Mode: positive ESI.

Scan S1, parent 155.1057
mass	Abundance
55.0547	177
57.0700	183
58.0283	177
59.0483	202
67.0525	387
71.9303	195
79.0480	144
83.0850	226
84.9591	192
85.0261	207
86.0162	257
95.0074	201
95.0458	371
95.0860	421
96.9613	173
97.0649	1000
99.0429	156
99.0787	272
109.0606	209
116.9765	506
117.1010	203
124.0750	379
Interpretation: Precursor loses C4H8 to 99.0429. By mass alone: 97.0649 C6H9O+, 95.0860 C7H11+, 83.0850 C6H11+, 59.0483 C3H7O+, 57.0700 C4H9+, 55.0547 C4H7+. No formula scored well. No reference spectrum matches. Retention time: 726 s.

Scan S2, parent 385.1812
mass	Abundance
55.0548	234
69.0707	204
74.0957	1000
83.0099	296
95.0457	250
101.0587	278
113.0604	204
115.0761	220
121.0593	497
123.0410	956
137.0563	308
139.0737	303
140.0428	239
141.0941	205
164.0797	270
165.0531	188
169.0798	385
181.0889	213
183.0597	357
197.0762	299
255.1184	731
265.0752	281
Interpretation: By mass alone: 115.0761 C6H11O2+, 113.0604 C6H9O2+, 74.0957 C4H12N+, 69.0707 C5H9+, 55.0548 C4H7+. No formula scored well. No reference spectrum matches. Retention time: 735 s.

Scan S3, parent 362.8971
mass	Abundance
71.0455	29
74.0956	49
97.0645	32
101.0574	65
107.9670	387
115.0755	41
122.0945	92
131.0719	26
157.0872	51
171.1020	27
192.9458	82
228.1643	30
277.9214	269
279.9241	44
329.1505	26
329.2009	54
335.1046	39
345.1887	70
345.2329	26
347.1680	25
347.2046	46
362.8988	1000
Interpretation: By mass alone: 115.0755 C6H11O2+, 74.0956 C4H12N+. No formula scored well. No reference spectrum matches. Retention time: 738 s.

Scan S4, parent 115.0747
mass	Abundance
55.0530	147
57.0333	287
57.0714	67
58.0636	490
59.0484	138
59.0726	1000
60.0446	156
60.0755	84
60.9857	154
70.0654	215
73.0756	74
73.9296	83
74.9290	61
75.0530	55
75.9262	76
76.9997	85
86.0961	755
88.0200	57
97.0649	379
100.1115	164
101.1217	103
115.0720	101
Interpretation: Precursor loses C2H4O2 to 55.0530. By mass alone: 97.0649 C6H9O+, 73.0756 C3H9N2+, 70.0654 C4H8N+, 60.0446 C2H6NO+, 59.0484 C3H7O+, 57.0333 C3H5O+. No formula scored well. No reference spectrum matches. Retention time: 744 s.

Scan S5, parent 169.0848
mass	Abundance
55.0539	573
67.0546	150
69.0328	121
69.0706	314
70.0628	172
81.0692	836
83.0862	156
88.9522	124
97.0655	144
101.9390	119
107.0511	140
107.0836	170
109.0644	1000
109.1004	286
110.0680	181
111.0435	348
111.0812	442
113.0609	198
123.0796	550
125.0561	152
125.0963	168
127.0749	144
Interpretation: Precursor loses CH2O2 to 123.0796. By mass alone: 125.0963 C8H13O+, 111.0812 C7H11O+, 109.1004 C8H13+, 97.0655 C6H9O+, 83.0862 C6H11+, 81.0692 C6H9+, 69.0706 C5H9+, 67.0546 C5H7+, 55.0539 C4H7+. No formula scored well. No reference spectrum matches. Retention time: 752 s.

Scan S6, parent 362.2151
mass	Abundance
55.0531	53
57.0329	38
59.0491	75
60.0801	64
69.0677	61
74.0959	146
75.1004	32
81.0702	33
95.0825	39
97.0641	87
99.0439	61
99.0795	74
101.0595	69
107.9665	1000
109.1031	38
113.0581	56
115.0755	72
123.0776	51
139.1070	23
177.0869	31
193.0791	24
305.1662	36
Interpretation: By mass alone: 115.0755 C6H11O2+, 74.0959 C4H12N+, 60.0801 C3H10N+, 59.0491 C3H7O+, 55.0531 C4H7+. Candidate ion formulas, none certain: C21H32NO2S+ 0.24. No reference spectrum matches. Retention time: 767 s.

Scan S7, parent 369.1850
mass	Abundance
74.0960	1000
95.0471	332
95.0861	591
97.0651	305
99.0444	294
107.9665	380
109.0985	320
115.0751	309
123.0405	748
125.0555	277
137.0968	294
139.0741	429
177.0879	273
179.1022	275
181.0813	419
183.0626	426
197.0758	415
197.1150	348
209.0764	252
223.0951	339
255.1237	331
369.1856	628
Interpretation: By mass alone: 99.0444 C5H7O2+, 97.0651 C6H9O+, 95.0861 C7H11+, 74.0960 C4H12N+. No formula scored well. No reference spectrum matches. Retention time: 781 s.

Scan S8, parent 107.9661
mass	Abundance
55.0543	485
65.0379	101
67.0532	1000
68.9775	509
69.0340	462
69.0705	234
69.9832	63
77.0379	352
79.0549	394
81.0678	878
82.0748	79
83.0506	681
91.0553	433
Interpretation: No formula scored well. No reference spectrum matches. Retention time: 795 s.

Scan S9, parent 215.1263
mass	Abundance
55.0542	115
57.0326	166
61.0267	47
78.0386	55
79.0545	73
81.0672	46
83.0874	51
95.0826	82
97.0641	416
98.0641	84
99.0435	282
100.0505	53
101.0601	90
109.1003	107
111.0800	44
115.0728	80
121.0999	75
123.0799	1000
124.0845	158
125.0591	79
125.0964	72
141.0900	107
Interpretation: By mass alone: 125.0964 C8H13O+, 109.1003 C8H13+, 101.0601 C5H9O2+, 79.0545 C6H7+, 57.0326 C3H5O+, 55.0542 C4H7+. No formula scored well. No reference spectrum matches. Retention time: 796 s.

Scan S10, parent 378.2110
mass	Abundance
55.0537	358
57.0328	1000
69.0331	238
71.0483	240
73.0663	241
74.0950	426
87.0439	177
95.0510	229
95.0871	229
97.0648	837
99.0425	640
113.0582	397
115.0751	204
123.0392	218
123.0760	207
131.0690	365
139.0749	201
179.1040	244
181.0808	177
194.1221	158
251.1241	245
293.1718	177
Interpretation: By mass alone: 97.0648 C6H9O+, 87.0439 C4H7O2+, 57.0328 C3H5O+, 55.0537 C4H7+. No formula scored well. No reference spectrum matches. Retention time: 801 s.

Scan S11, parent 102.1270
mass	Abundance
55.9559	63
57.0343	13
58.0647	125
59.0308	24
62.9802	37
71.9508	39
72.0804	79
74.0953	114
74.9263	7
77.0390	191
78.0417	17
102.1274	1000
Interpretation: Likely formula C6H15N ([M+H]+, ion C6H16N+). Retention time: 832 s.

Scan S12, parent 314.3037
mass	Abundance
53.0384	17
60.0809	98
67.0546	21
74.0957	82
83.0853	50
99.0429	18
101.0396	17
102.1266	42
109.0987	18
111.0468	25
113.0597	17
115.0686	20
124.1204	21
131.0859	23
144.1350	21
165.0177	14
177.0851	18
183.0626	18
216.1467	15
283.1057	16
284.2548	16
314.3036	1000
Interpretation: By mass alone: 113.0597 C6H9O2+, 102.1266 C6H16N+, 83.0853 C6H11+, 74.0957 C4H12N+, 67.0546 C5H7+, 60.0809 C3H10N+, 53.0384 C4H5+. No formula scored well. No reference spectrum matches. Retention time: 848 s.

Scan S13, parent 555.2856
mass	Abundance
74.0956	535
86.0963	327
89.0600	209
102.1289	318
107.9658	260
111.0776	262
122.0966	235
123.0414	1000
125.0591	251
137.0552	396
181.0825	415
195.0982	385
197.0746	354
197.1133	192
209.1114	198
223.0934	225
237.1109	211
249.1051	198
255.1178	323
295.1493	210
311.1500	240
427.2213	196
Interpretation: By mass alone: 122.0966 C8H12N+, 89.0600 C4H9O2+, 86.0963 C5H12N+, 74.0956 C4H12N+. No formula scored well. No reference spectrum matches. Retention time: 858 s.

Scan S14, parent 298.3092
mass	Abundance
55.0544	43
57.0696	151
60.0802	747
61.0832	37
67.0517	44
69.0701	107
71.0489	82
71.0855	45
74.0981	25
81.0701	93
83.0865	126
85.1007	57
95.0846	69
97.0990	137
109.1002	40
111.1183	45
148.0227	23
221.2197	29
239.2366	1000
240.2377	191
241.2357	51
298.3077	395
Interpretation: Likely formula C19H40NO ([M]+, ion C19H40NO+). Retention time: 862 s.
Peaks: 55.0544 C4H7+; 57.0696 C4H9+; 60.0802 C3H10N+; 69.0701 C5H9+; 71.0489 C4H7O+; 71.0855 C5H11+; 81.0701 C6H9+; 85.1007 C6H13+; 95.0846 C7H11+; 239.2366 C16H31O+ (loss of C3H9N); 298.3077 C19H40NO+ (precursor)
Possible structures for C19H40NO [M]+ (probability): CCCCCCCCCCCCC(=O)CCC[N+](C)(C)C (in silico) 0.15; trimethyl(5-oxohexadecyl)azanium, CCCCCCCCCCCC(=O)CCCC[N+](C)(C)C 0.05; something else 0.80

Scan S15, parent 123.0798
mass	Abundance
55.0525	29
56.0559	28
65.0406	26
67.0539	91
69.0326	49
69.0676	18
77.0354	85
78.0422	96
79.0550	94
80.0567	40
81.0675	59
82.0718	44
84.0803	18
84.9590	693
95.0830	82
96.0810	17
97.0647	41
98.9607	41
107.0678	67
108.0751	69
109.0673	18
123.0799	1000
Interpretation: By mass alone: 79.0550 C6H7+, 67.0539 C5H7+. No formula scored well. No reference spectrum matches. Retention time: 864 s.

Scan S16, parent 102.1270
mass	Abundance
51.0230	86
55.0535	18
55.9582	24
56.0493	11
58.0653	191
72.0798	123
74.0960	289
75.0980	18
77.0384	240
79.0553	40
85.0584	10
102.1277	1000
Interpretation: Likely formula C6H15N ([M+H]+, ion C6H16N+). Retention time: 867 s.
Peaks: 55.0535 C4H7+ (loss of C2H9N); 58.0653 C3H8N+ (loss of C3H8); 72.0798 C4H10N+ (loss of C2H6); 74.0960 C4H12N+ (loss of C2H4); 102.1277 C6H16N+ (precursor)
Possible structures for C6H15N [M+H]+ (probability): Triethylamine, CCN(CC)CC 0.11; hexylamine, CCCCCCN 0.11; 1,3-Dimethylbutylamine, CC(C)CC(C)N 0.05; butan-2-yl-methanidyl-methylazanium, [CH2-][NH+](C)C(C)CC 0.04; something else 0.69

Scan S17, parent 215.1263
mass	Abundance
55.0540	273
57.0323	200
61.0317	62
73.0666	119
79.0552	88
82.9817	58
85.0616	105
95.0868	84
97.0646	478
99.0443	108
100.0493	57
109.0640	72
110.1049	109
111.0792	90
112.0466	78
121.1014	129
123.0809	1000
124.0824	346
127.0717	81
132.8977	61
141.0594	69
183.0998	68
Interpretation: By mass alone: 123.0809 C8H11O+, 121.1014 C9H13+, 99.0443 C5H7O2+, 57.0323 C3H5O+, 55.0540 C4H7+. No formula scored well. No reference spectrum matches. Retention time: 868 s.

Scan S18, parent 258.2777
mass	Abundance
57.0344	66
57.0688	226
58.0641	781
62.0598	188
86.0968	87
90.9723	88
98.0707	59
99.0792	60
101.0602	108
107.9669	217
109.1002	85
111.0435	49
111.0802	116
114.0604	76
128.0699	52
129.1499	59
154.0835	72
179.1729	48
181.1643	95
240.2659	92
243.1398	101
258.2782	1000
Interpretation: Precursor loses H2O to 240.2659. By mass alone: 86.0968 C5H12N+, 62.0598 C2H8NO+, 58.0641 C3H8N+, 57.0688 C4H9+, 57.0344 C3H5O+. No formula scored well. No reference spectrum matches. Retention time: 883 s.

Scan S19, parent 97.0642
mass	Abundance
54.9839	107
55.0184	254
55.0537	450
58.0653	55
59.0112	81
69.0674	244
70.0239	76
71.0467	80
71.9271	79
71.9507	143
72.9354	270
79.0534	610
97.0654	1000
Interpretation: Ion formula probably C6H9O+. Retention time: 885 s.
Peaks: 55.0184 C3H3O+ (loss of C3H6); 55.0537 C4H7+ (loss of C2H2O); 79.0534 C6H7+ (loss of H2O); 97.0654 C6H9O+ (precursor)
Possible structures for C6H8O [M+H]+ (probability): hexa-3,4-dien-2-one, CC=C=CC(C)=O 0.06; Cyclohex-3-en-1-one, O=C1CC=CCC1 0.04; 1-(cyclobuten-1-yl)ethanone, CC(=O)C1=CCC1 0.03; something else 0.87

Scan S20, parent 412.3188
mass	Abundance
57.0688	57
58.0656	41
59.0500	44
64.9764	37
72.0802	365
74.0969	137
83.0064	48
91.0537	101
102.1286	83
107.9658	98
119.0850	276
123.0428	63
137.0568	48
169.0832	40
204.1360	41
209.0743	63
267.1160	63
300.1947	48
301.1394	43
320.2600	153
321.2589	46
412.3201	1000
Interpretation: By mass alone: 119.0850 C9H11+, 91.0537 C7H7+, 74.0969 C4H12N+, 72.0802 C4H10N+, 59.0500 C3H7O+, 58.0656 C3H8N+, 57.0688 C4H9+. No formula scored well. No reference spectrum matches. Retention time: 889 s.

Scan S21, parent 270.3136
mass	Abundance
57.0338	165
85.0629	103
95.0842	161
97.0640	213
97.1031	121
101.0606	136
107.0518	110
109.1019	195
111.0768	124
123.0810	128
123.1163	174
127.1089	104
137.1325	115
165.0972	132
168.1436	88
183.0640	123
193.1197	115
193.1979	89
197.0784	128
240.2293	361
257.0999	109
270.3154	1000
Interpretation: By mass alone: 57.0338 C3H5O+. No formula scored well. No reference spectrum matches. Retention time: 889 s.

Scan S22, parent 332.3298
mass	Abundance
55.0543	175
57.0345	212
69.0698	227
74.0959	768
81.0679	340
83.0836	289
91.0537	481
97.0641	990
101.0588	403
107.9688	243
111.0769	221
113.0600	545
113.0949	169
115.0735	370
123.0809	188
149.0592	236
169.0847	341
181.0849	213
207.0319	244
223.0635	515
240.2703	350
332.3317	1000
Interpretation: By mass alone: 123.0809 C8H11O+, 113.0600 C6H9O2+, 91.0537 C7H7+, 74.0959 C4H12N+, 69.0698 C5H9+, 55.0543 C4H7+. No formula scored well. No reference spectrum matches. Retention time: 899 s.

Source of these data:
Source given for the study: Homo sapiens
Mass spectrometer: 6545 Q-TOF LC/MS
Preparation in this study: 5 million A549 cells extracted with cold methanol/water, lyophilized, redissolved in acetonitrile/water; Agilent 1290 UHPLC with Poroshell 120 SB-C18 column, Agilent 6545 Q-TOF.
Project: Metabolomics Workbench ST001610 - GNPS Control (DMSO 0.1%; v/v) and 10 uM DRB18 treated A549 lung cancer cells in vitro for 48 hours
